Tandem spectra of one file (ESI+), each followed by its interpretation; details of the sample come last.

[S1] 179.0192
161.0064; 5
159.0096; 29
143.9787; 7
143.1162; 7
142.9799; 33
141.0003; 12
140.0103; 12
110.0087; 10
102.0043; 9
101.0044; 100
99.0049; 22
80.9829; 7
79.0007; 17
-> Best ion formula, uncertain: C4H12NaO2S2+. Some main peaks are unassigned, so the spectrum may be mixed. Retention 0.6 min.

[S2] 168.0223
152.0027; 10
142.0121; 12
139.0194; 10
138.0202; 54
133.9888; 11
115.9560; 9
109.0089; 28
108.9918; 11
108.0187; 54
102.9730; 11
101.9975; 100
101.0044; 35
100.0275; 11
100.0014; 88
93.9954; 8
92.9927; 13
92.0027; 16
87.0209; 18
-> Reads as magnesium adduct ion (MgC5H8N2OS+). Estimated probability 0.67. Retention 0.6 min.

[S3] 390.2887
355.2653; 22
354.2676; 62 (C20H36NO4+)
346.1773; 10
337.2598; 10
336.2565; 33 (C20H34NO3+)
323.1193; 10
187.1595; 10
153.0630; 14
127.1177; 13
120.0667; 100 (C4H10NO3+)
119.0848; 18 (C9H11+)
110.1032; 12
109.0995; 19 (C8H13+)
103.0595; 10
102.0531; 38 (C4H8NO2+)
102.0344; 12 (C7H4N+)
85.0310; 14
74.0591; 35 (C3H8NO+)
-> Best ion formula, uncertain: C20H40NO6+. A better scan would help confirm this. Estimated probability 0.64. Retention 2.7 min.

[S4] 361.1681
343.1597; 13
315.1628; 15 (C19H23O4+)
273.0878; 9 (C19H13O2+)
247.0883; 8
231.0667; 10 (C13H11O4+)
230.0578; 14
221.0801; 11 (C12H13O4+)
208.0679; 11
207.0667; 100 (C11H11O4+)
189.0946; 13
182.0797; 8
179.0727; 11
177.0545; 62 (C10H9O3+)
175.0803; 9
159.0437; 36 (C10H7O2+)
105.0692; 8 (C8H9+)
103.0529; 17 (C8H7+)
91.0535; 13 (C7H7+)
-> C20H25O6+; most likely C20H24O6 as [M+H]+. No structure assigned. Likely class: Isocoumarans. Estimated probability 0.76. Retention 2.9 min.
Ranked candidates for C20H24O6 [M+H]+: COc1c(C)c2c(c(O)c1CC=C(C)C1CCCC1C(=O)O)C(=O)OC2: 0.10; COc1c(C)c2c(c(O)c1CC=C(C)C1CCC(C(=O)O)C1)C(=O)OC2: 0.10; COc1c(C)c2c(c(O)c1CC=C1CCCC1C(C)C(=O)O)C(=O)OC2: 0.08; COc1c(C)c2c(c(O)c1CC=C(C)CCC=C(C)C(=O)O)C(=O)OC2: 0.07; COc1c(C)c2c(c(O)c1CC=C1CCCCC1CC(=O)O)C(=O)OC2: 0.06; something else: 0.59

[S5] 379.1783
343.1525; 7 (C20H23O5+)
315.1579; 21 (C19H23O4+)
261.1205; 4
245.0843; 8
232.0729; 5
221.0819; 9 (C12H13O4+)
219.0686; 8
208.0681; 4
207.0664; 100 (C11H11O4+)
200.0717; 7
200.0458; 4
177.0553; 37 (C10H9O3+)
160.0471; 4
159.0464; 41
145.0668; 6
109.1016; 4 (C8H13+)
103.0563; 14
91.0558; 6 (C7H7+)
-> Best ion formula, uncertain: C20H27O7+. Estimated probability 0.62. Retention 3.0 min.
Ranked candidates for C20H26O7 [M+H]+: CCOC(=O)CC(OC)C(C)=CCc1c(O)c2c(c(C)c1OC)COC2=O: 0.04; COC(=O)CC(CCO)C(C)=CCc1c(O)c2c(c(C)c1OC)COC2=O: 0.04; COc1c(C)c2c(c(O)c1CC=C(C)CCC(O)C(C)C(=O)O)C(=O)OC2 (in silico): 0.04; something else: 0.88

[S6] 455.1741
455.1718; 100 (C25H27O8+ precursor)
377.1064; 4 (C22H17O6+)
313.1082; 17 (C18H17O5+)
299.0844; 3
273.0809; 8
272.0971; 4
271.0979; 9 (C16H15O4+)
271.0638; 6
257.0488; 4
255.0664; 6 (C15H11O4+)
245.0865; 5
235.0251; 5 (C11H7O6+)
231.0664; 3 (C13H11O4+)
229.0491; 4 (C13H9O4+)
225.0538; 4 (C14H9O3+)
219.0298; 5 (C11H7O5+)
192.0392; 3
110.0362; 3
-> Best ion formula, uncertain: C25H27O8+. A better scan would help confirm this. Estimated probability 0.58. Retention 3.0 min.

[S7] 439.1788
439.1772; 100 (C25H27O7+ precursor)
297.1145; 12 (C18H17O4+)
272.1040; 6
271.0965; 9 (C16H15O4+)
257.0808; 16 (C15H13O4+)
255.0621; 4
243.0656; 7 (C14H11O4+)
230.0553; 5
229.0888; 6
229.0505; 21 (C13H9O4+)
217.0521; 7 (C12H9O4+)
216.0442; 5
211.0827; 4 (C7H15O7+)
204.0412; 4
203.0377; 3
179.0345; 7 (C9H7O4+)
175.0388; 5 (C10H7O3+)
110.0392; 4
-> Best ion formula, uncertain: C25H27O7+. A better scan would help confirm this. Estimated probability 0.53. Retention 3.3 min.

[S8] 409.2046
409.2021; 100 (C25H29O5+ precursor)
353.1348; 21 (C21H21O5+)
341.1275; 26
340.1336; 45
337.1402; 22 (C21H21O4+)
335.1311; 27 (C21H19O4+)
322.1266; 19
307.0965; 36 (C19H15O4+)
297.0783; 20 (C17H13O5+)
281.0840; 23 (C17H13O4+)
279.0706; 29
269.0829; 26 (C16H13O4+)
207.0999; 69 (C12H15O3+)
191.1071; 74 (C12H15O2+)
189.0926; 55 (C12H13O2+)
147.0458; 57 (C9H7O2+)
135.0442; 77 (C8H7O2+)
123.0454; 89 (C7H7O2+)
-> Best ion formula, uncertain: C25H29O5+. Estimated probability 0.57. Retention 3.7 min.
Ranked candidates for C25H28O5 [M+H]+: CC(C)=CCc1cc2c(c(CC=C(C)C)c1O)OCC(c1ccc(O)cc1O)C2=O: 0.23; something else: 0.77

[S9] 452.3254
435.3011; 5
318.2010; 9
317.1992; 43
273.1742; 14
261.1369; 7
255.1664; 19
217.1108; 20
173.0803; 11 (C8H13O4+)
163.1340; 47 (C8H19O3+)
157.0888; 13
155.0716; 100 (C8H11O3+)
145.1242; 43 (C8H17O2+)
127.0745; 5 (C7H11O2+)
113.0614; 9 (C6H9O2+)
111.0457; 32 (C6H7O2+)
107.0681; 6
89.0607; 17 (C4H9O2+)
83.0484; 15 (C5H7O+)
-> Likely Bis[2-(2-butoxyethoxy)ethyl] hexandioate, CCCCOCCOCCOC(=O)CCCCC(=O)OCCOCCOCCCC or a close isomer (C22H42O8, [M+NH4]+). Estimated probability 0.82. Retention 3.9 min.
Ranked candidates for C22H42O8 [M+NH4]+: Bis[2-(2-butoxyethoxy)ethyl] hexandioate, CCCCOCCOCCOC(=O)CCCCC(=O)OCCOCCOCCCC: 0.44; bis[2-[2-(2-methylpropoxy)ethoxy]ethyl] hexanedioate, CC(C)COCCOCCOC(=O)CCCCC(=O)OCCOCCOCC(C)C: 0.08; bis[2-(2-butoxyethoxy)ethyl] 2-propylpropanedioate, CCCCOCCOCCOC(=O)C(CCC)C(=O)OCCOCCOCCCC: 0.04; something else: 0.44

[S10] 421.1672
421.1699; 97
312.1362; 5
298.1214; 19
297.1155; 100 (C18H17O4+)
295.1379; 5
268.1117; 17
267.0702; 5
257.0858; 8
241.0477; 7 (C14H9O4+)
233.0811; 4
228.0840; 5
227.0682; 5 (C14H11O3+)
213.0545; 5 (C13H9O3+)
199.0816; 8
170.0731; 6
155.0768; 4
128.0614; 7
110.0395; 6
-> Best ion formula, uncertain: C25H25O6+. A better scan would help confirm this. Estimated probability 0.63. Retention 4.0 min.
Ranked candidates for C25H24O6 [M+H]+: Calophyllic acid, CC1Oc2c3c(c(C(=CC(=O)O)c4ccccc4)c(O)c2C(=O)C1C)OC(C)(C)C=C3: 0.26; something else: 0.74

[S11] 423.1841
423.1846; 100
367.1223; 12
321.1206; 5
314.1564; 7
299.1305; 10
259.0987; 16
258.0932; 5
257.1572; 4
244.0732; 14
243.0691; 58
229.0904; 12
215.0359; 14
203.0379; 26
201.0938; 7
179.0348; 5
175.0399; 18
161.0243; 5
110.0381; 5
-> Best ion formula, uncertain: C25H27O6+. A better scan would help confirm this. Retention 4.1 min.

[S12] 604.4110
604.4132; 94
587.3997; 25
486.3736; 9 (C27H52NO6+)
461.2365; 19 (C22H37O10+)
430.2304; 11
291.2365; 19
247.1985; 22
219.1267; 14
212.1399; 16
208.1368; 10
175.0897; 25
147.0852; 23
135.0811; 24 (C9H11O+)
131.0729; 17
121.0700; 32
104.0649; 9
103.0406; 100 (C4H7O3+)
78.0477; 11
-> Best ion formula, uncertain: C31H58NO10+. A better scan would help confirm this. Estimated probability 0.77. Retention 4.1 min.

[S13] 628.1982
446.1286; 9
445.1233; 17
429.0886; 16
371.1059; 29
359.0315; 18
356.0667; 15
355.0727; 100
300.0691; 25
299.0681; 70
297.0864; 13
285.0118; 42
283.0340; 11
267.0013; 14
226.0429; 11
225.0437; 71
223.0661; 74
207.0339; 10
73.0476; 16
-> Reads as siloxane background ion. Estimated probability 0.95. Retention 5.1 min.

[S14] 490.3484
474.3247; 20
473.3226; 87 (C29H46O3P+)
418.2624; 17
417.2602; 100 (C25H38O3P+)
417.1622; 2
363.2047; 2
362.1999; 17
361.1968; 100 (C21H30O3P+)
306.1412; 11
305.1331; 74 (C17H22O3P+)
305.0854; 2
250.0714; 9
249.0694; 84
177.1748; 2
173.0378; 3
147.1185; 11 (C11H15+)
-> Best ion formula, uncertain: C29H49NO3P+. Likely class: Benzene and substituted derivatives. A better scan would help confirm this. Estimated probability 0.73. Retention 5.2 min.
Ranked candidates for C29H45O3P [M+NH4]+: bis(2,4-ditert-butylphenyl) methyl phosphite, COP(Oc1ccc(C(C)(C)C)cc1C(C)(C)C)Oc1ccc(C(C)(C)C)cc1C(C)(C)C: 0.25; CC(C)(C)c1ccc(OP(C)(=O)Oc2ccc(C(C)(C)C)cc2C(C)(C)C)c(C(C)(C)C)c1: 0.07; something else: 0.68

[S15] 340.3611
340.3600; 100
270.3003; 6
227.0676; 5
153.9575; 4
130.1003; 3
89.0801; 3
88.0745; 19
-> Composition C22H46NO+; not identified further. A better scan would help confirm this. Retention 5.4 min.

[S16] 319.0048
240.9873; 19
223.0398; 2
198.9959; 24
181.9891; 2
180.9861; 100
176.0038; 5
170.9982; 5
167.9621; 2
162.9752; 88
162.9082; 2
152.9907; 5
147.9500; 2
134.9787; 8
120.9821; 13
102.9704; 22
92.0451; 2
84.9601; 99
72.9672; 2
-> Reads as inorganic or metal-containing ion. Estimated probability 0.80. Retention 8.0 min.

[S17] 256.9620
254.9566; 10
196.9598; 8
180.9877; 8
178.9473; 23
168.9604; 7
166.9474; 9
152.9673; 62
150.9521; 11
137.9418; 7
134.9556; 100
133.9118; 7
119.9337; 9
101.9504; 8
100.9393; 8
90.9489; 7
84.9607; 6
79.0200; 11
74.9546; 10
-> Reads as inorganic or metal-containing ion. Estimated probability 0.80. Retention 8.0 min.

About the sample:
Instrument: Maxis II HD Bruker q-TOF
Material: (2R)-8-ethyl-7-hydroxy-5-methoxy-2-methyl-2,3-dihydrochromen-4-one
Run type: standard
Dataset: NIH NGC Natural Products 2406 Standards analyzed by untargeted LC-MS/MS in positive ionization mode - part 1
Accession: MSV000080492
